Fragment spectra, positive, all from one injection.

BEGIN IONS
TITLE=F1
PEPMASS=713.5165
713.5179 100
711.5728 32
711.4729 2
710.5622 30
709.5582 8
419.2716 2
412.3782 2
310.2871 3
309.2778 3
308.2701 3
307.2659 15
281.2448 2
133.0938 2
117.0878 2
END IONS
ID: Best ion formula, uncertain: C38H74NaO10+. Another ion of the same compound would help confirm this. Retention time: 6.5 min.

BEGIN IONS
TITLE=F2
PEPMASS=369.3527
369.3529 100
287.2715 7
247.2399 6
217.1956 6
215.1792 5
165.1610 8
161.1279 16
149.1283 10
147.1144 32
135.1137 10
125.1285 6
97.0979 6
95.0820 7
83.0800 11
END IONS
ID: Best ion formula, uncertain: C27H45+. Retention time: 7.0 min.

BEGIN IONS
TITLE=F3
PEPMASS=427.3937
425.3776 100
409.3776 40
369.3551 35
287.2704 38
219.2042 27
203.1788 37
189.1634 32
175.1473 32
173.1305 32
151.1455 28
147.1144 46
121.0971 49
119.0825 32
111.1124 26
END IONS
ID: The ion is C30H51O+. Retention time: 6.7 min.

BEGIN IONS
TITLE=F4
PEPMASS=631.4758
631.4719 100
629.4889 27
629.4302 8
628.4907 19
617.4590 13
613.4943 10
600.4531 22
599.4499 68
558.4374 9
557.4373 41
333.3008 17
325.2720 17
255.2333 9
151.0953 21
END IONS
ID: Best ion formula, uncertain: C33H68NaO9+. Another ion of the same compound would help confirm this. Retention time: 6.4 min.
Peak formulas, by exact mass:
  631.4719 = C33H68NaO9+ (precursor)
  617.4590 = C32H66NaO9+
  599.4499 = C32H64NaO8+
  333.3008 = C19H41O4+
  255.2333 = C16H31O2+
  151.0953 = C6H15O4+

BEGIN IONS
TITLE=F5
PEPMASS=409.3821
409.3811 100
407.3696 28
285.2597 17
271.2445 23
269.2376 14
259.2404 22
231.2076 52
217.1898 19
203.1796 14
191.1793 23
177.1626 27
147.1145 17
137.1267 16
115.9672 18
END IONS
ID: Best ion formula, uncertain: C30H49+. Retention time: 7.3 min.

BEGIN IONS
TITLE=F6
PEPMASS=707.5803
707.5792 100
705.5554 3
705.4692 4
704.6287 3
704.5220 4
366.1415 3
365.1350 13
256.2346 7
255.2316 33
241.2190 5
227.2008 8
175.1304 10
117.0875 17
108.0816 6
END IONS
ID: Low-mass fragments fit 108.0816 C7H10N+. Retention time: 7.1 min.

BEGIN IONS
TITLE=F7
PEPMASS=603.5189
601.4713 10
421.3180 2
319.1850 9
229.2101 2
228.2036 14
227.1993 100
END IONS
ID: Tentatively CCCCCCCCCCCCCOCCOCCOCCOCCOCCOC(=O)CCCCCCCCCCC or a related isomer (C35H70O7, [M+H]+). Likely class: Fatty Acyls. Retention time: 6.9 min.
Peak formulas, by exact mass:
  227.1993 = C14H27O2+
Chance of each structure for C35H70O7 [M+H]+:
  CCCCCCCCCCCCCOCCOCCOCCOCCOCCOC(=O)CCCCCCCCCCC: 55%
  something else: 45%

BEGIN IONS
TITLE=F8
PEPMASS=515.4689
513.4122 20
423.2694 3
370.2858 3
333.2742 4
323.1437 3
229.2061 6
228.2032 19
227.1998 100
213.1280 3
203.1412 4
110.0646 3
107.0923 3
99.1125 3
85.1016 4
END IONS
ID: Formula candidates: C31H63O5+ (32% of fragment height). Retention time: 7.1 min.

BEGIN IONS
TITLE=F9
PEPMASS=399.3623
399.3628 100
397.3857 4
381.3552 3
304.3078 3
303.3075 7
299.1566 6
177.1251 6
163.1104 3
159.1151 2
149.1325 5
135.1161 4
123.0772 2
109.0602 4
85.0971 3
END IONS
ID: Best ion formula, uncertain: C28H47O+. A better scan would help confirm this. Retention time: 7.0 min.

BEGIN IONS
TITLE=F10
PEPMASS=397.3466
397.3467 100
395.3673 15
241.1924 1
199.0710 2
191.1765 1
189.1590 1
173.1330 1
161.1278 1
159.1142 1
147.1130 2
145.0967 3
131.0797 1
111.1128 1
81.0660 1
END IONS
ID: Best ion formula, uncertain: C28H45O+. Retention time: 6.9 min.

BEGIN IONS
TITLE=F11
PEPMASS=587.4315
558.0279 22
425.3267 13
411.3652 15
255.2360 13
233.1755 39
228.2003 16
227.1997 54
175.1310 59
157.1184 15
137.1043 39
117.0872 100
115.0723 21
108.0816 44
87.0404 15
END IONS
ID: Low-mass fragments fit 108.0816 C7H10N+. Retention time: 7.0 min.

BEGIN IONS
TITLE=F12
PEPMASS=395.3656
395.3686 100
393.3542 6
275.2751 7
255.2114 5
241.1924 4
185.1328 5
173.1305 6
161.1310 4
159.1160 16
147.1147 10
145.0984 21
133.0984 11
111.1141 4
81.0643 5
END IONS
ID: Best ion formula, uncertain: C29H47+. Retention time: 6.5 min.

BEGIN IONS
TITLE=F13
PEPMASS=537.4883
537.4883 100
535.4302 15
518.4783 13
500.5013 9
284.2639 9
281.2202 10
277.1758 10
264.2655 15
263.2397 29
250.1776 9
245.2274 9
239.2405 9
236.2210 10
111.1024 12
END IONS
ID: Best ion formula, uncertain: C34H65O4+. Another ion of the same compound would help confirm this. Retention time: 6.8 min.

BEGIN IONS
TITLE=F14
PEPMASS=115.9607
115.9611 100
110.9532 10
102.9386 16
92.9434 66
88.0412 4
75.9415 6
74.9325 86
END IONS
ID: Likely inorganic or metal-containing ion. Retention time: 7.5 min.

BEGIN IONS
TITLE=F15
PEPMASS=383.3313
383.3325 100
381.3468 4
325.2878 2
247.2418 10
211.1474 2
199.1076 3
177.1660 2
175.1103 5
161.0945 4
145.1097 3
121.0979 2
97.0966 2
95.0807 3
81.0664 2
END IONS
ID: Best ion formula, uncertain: C27H43O+. A better scan would help confirm this. Retention time: 6.6 min.

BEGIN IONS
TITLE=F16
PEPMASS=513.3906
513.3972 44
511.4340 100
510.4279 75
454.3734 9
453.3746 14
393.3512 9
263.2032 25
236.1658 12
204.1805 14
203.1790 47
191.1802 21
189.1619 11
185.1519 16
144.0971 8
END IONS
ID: The ion is C33H53O4+. A better scan would help confirm this. Retention time: 6.4 min.

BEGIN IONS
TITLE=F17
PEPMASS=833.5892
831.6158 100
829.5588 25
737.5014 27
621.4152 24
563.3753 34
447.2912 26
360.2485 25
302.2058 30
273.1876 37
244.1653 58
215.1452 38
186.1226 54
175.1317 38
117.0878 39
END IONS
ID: Best ion formula, uncertain: C48H83NO8P+. The selected precursor is its M+1 isotope peak. Retention time: 6.5 min.

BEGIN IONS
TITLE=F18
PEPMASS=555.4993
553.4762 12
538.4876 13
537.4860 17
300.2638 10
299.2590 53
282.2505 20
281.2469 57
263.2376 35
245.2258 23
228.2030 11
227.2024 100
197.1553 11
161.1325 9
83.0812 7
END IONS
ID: Best ion formula, uncertain: C34H67O5+. Retention time: 7.0 min.
Peak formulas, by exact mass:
  537.4860 = C34H65O4+
  299.2590 = C18H35O3+
  281.2469 = C18H33O2+
  263.2376 = C18H31O+
  245.2258 = C18H29+
  161.1325 = C12H17+

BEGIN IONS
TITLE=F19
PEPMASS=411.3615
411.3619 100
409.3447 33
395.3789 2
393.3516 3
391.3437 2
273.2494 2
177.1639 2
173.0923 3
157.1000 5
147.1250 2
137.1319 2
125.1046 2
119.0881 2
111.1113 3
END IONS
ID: Best ion formula, uncertain: C29H47O+. Retention time: 6.8 min.

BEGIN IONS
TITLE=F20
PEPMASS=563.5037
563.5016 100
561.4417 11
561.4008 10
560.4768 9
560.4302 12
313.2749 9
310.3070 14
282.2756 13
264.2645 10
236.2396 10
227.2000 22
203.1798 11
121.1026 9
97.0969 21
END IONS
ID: Best ion formula, uncertain: C36H67O4+. Retention time: 6.8 min.

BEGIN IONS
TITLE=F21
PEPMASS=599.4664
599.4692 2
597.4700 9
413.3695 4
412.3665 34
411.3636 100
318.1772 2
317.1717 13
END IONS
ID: Ion C38H63O5+, likely [M+H]+ of C38H62O5; structure open. Retention time: 6.6 min.
Peak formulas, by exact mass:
  599.4692 = C38H63O5+ (precursor)
  411.3636 = C29H47O+
  317.1717 = C19H25O4+
Chance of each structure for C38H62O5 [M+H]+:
  CCC(CCC(C)C1CCC2C3C(=O)C=C4CC(OC(=O)CCCCCCCC(=O)O)CCC4(C)C3CCC12C)C(C)C (in silico): 15%
  something else: 85%

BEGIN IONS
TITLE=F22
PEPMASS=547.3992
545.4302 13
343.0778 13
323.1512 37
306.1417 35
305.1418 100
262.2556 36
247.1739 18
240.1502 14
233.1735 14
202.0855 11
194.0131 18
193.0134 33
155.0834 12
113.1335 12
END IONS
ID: Ion C33H55O6+, likely [M+H]+ of C33H54O6; structure open. Some main peaks are unassigned, so the spectrum may be mixed. Retention time: 7.2 min.

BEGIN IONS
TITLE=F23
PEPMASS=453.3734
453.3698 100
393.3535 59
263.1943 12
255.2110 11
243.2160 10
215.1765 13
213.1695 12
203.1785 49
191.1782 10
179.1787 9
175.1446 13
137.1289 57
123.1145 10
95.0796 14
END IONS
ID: The ion is C31H49O2+. Retention time: 6.4 min.

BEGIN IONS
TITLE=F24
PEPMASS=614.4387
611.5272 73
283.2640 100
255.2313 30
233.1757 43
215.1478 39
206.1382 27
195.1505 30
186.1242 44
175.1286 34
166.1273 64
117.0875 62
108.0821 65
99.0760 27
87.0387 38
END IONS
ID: Unknown. Retention time: 7.2 min.

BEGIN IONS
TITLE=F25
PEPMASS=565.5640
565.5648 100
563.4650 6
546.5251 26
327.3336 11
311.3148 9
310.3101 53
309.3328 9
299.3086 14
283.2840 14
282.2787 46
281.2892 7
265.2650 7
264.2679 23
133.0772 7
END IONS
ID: Tentatively N-[2-(hexadecanoylamino)ethyl]octadecanamide, CCCCCCCCCCCCCCCCCC(=O)NCCNC(=O)CCCCCCCCCCCCCCC or a related isomer (C36H72N2O2, [M+H]+). A better scan would help confirm this. Retention time: 7.3 min.
Peak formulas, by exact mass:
  565.5648 = C36H73N2O2+ (precursor)
  327.3336 = C20H43N2O+
  310.3101 = C20H40NO+
  282.2787 = C18H36NO+
  265.2650 = C17H33N2+
  264.2679 = C18H34N+
Chance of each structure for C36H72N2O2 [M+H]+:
  N-[2-(hexadecanoylamino)ethyl]octadecanamide, CCCCCCCCCCCCCCCCCC(=O)NCCNC(=O)CCCCCCCCCCCCCCC: 69%
  something else: 31%

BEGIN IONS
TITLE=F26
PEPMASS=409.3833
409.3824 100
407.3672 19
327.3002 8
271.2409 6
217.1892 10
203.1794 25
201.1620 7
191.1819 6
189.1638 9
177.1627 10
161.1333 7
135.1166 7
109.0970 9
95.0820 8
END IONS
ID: Best ion formula, uncertain: C30H49+. A better scan would help confirm this. Retention time: 6.6 min.

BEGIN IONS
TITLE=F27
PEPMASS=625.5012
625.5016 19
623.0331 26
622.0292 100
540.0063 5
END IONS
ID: The ion is C35H70NaO7+. Another ion of the same compound would help confirm this. Some main peaks are unassigned, so the spectrum may be mixed. Retention time: 6.9 min.

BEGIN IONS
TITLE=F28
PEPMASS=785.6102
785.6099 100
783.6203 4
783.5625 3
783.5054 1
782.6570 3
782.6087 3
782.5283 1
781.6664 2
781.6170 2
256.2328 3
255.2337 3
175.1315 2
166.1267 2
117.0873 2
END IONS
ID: No annotation. Retention time: 7.3 min.

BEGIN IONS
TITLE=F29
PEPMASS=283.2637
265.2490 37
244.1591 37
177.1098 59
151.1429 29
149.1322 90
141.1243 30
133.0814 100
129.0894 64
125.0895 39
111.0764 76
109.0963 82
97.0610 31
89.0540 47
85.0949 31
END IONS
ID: Best ion formula, uncertain: C18H35O2+. Some main peaks are unassigned, so the spectrum may be mixed. Retention time: 6.4 min.

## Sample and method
Species: Homo sapiens
Instrument: maXis
Clinical group: healthy
Material: skin
Title: DrugMetabolism
Accession: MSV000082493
